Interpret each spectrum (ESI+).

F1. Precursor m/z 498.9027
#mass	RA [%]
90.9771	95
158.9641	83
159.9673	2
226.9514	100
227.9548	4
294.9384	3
Probably not a sample metabolite as such: salt cluster ion, C7H3O10F6Na6+. Retention 465 s.

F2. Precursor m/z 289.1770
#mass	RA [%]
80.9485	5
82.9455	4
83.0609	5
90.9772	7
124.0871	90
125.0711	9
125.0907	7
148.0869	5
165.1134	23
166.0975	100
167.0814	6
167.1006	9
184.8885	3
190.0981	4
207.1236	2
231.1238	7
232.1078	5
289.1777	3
Best ion formula, uncertain: C14H21N6O+. This ion alone may not settle the call. Retention 467 s.
Annotated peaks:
m/z 289.1777 C14H21N6O+ (precursor)
m/z 190.0981 C10H12N3O+ loss of C4H9N3
m/z 166.0975 C8H12N3O+ loss of C6H9N3
m/z 165.1134 C8H13N4+ loss of C6H8N2O
m/z 148.0869 C8H10N3+ loss of C6H11N3O
m/z 125.0711 C6H9N2O+ loss of C8H12N4
m/z 124.0871 C6H10N3+ loss of C8H11N3O
m/z 83.0609 C4H7N2+

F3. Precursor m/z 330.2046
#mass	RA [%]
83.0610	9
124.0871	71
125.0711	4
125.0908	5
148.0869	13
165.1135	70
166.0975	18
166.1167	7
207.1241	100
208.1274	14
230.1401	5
By mass alone: 124.0871 C6H10N3+, 83.0610 C4H7N2+. Retention 465 s.

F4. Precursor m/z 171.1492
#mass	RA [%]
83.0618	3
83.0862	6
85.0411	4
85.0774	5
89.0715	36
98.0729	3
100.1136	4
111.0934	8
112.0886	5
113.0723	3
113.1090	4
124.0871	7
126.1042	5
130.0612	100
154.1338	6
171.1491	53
Best ion formula, uncertain: C9H19N2O+. A better scan would help confirm this. Some main peaks are unassigned, so the spectrum may be mixed. Retention 448 s.

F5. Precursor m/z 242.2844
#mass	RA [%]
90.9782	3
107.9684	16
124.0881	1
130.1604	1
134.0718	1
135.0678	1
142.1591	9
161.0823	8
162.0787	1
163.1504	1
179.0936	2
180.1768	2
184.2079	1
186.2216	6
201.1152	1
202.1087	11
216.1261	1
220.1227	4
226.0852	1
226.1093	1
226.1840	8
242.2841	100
The ion is C16H36N+. Retention 454 s.

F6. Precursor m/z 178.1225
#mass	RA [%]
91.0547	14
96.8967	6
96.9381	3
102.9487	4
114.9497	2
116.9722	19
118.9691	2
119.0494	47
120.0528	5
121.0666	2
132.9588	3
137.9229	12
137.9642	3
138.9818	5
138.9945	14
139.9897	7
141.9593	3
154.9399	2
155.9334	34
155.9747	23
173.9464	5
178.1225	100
Best ion formula, uncertain: C11H16NO+. Retention 468 s.

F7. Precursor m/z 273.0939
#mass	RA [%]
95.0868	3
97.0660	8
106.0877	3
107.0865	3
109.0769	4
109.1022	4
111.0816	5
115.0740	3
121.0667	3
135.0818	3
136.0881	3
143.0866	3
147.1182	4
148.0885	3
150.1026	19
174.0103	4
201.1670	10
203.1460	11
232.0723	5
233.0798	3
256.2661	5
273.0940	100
By mass alone: 143.0866 C11H11+, 107.0865 C8H11+. Retention 454 s.

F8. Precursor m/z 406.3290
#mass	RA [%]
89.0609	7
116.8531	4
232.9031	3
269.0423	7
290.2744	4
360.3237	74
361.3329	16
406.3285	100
The ion is C23H45NNaO3+. A better scan would help confirm this. Retention 445 s.

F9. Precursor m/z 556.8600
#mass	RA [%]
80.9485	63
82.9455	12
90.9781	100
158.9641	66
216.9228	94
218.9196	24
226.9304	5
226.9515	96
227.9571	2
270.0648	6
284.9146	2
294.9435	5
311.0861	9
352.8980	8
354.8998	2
Reads as inorganic or metal-containing ion. Retention 467 s.

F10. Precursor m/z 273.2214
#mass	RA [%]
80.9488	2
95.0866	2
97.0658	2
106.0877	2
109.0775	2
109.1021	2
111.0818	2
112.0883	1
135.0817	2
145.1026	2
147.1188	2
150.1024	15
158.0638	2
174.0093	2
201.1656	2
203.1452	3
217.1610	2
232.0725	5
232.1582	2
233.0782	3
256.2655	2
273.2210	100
Best ion formula, uncertain: C19H29O+. This spectrum alone may not be enough to confirm it. Retention 459 s.

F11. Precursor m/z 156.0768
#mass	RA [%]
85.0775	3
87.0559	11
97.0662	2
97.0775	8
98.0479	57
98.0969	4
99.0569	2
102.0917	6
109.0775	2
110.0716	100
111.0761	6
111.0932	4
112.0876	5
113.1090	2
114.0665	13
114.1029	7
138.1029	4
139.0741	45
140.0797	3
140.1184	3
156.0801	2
Likely formula C6H9N3O2 ([M+H]+, ion C6H10N3O2+). Retention 456 s.
Annotated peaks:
m/z 139.0741 C6H9N3O+•
m/z 114.0665 C4H8N3O+ loss of C2H2O
m/z 112.0876 C5H10N3+ loss of CO2
m/z 110.0716 C5H8N3+ loss of CH2O2
m/z 87.0559 C3H7N2O+ loss of C3H3NO

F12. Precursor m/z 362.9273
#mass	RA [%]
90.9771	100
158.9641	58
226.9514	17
Probably not a sample metabolite as such: salt cluster ion, C5H5O10Na6+. Retention 465 s.

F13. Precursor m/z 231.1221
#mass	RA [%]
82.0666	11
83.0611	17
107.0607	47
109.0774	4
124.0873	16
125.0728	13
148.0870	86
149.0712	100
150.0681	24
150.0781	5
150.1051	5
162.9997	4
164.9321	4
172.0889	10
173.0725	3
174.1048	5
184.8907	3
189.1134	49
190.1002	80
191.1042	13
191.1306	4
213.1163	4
By mass alone: 148.0870 C8H10N3+, 124.0873 C6H10N3+, 107.0607 C6H7N2+, 83.0611 C4H7N2+. Retention 464 s.

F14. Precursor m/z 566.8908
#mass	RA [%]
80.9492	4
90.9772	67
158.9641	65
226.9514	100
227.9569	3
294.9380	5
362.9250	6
Reads as inorganic or metal-containing ion. Retention 464 s.

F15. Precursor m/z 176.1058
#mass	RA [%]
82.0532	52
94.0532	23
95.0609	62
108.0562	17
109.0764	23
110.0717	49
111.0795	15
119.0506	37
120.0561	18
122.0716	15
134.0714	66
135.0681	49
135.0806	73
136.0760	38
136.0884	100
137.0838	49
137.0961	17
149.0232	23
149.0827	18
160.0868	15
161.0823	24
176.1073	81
By mass alone: 161.0823 C8H9N4+, 149.0827 C7H9N4+, 136.0760 C8H10NO+, 135.0806 C9H11O+, 134.0714 C7H8N3+, 122.0716 C6H8N3+, 110.0717 C5H8N3+, 109.0764 C6H9N2+, 108.0562 C5H6N3+. Retention 462 s.

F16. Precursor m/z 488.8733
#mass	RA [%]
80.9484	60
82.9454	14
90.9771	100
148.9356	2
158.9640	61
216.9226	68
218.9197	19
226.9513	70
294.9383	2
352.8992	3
Reads as inorganic or metal-containing ion. Retention 466 s.

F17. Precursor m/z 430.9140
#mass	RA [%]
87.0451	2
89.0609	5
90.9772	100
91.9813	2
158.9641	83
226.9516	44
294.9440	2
Probably not a sample metabolite as such: salt cluster ion, C6H6O12Na7+. Retention 453 s.

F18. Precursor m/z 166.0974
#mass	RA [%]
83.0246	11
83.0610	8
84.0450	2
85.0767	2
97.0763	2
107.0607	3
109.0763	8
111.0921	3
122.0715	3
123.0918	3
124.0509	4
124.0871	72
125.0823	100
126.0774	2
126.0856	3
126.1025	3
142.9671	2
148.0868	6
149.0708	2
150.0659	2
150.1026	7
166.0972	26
The ion is C8H12N3O+. A better scan would help confirm this. Retention 463 s.

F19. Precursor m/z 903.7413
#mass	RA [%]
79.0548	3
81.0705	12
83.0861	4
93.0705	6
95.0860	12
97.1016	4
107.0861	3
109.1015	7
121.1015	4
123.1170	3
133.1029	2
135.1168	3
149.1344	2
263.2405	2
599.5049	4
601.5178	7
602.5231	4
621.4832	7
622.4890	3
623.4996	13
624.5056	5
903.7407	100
The ion is C57H100NaO6+. Likely class: Glycerolipids. Retention 455 s.
Annotated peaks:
m/z 903.7407 C57H100NaO6+ (precursor)
m/z 601.5178 C37H70NaO4+
m/z 135.1168 C10H15+
m/z 121.1015 C9H13+
m/z 109.1015 C8H13+
m/z 107.0861 C8H11+
m/z 97.1016 C7H13+
m/z 95.0860 C7H11+
m/z 93.0705 C7H9+
m/z 83.0861 C6H11+
m/z 81.0705 C6H9+
m/z 79.0548 C6H7+

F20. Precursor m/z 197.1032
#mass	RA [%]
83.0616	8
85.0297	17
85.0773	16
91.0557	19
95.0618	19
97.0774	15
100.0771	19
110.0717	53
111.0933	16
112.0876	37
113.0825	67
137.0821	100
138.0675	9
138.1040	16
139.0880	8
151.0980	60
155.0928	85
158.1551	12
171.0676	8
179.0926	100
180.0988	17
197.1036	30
Likely formula C8H12N4O2 ([M+H]+, ion C8H13N4O2+). Retention 448 s.
Annotated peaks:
m/z 197.1036 C8H13N4O2+ (precursor)
m/z 179.0926 C8H11N4O+ loss of H2O
m/z 155.0928 C6H11N4O+ loss of C2H2O
m/z 151.0980 C7H11N4+ loss of CH2O2
m/z 138.1040 C7H12N3+ loss of CHNO2
m/z 138.0675 C6H8N3O+ loss of C2H5NO
m/z 137.0821 C6H9N4+ loss of C2H4O2
m/z 113.0825 C4H9N4+ loss of C4H4O2
m/z 112.0876 C5H10N3+ loss of C3H3NO2
m/z 110.0717 C5H8N3+ loss of C3H5NO2
m/z 100.0771 C5H10NO+ loss of C3H3N3O
m/z 97.0774 C5H9N2+ loss of C3H4N2O2
m/z 85.0773 C4H9N2+ loss of C4H4N2O2
m/z 85.0297 C4H5O2+ loss of C4H8N4
m/z 83.0616 C4H7N2+ loss of C4H6N2O2

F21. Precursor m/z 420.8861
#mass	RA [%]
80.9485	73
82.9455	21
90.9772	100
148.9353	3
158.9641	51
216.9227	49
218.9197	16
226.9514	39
Reads as inorganic or metal-containing ion. Retention 465 s.

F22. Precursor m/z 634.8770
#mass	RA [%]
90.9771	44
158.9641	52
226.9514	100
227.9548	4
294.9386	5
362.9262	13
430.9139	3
Reads as inorganic or metal-containing ion. Retention 465 s.

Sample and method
Listed for the study as a whole: Homo sapiens, environmental samples
Instrument: Orbitrap (Q-Exactive)
Study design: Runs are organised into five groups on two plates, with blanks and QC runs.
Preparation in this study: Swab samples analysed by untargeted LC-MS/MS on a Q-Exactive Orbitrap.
Material: swab
MassIVE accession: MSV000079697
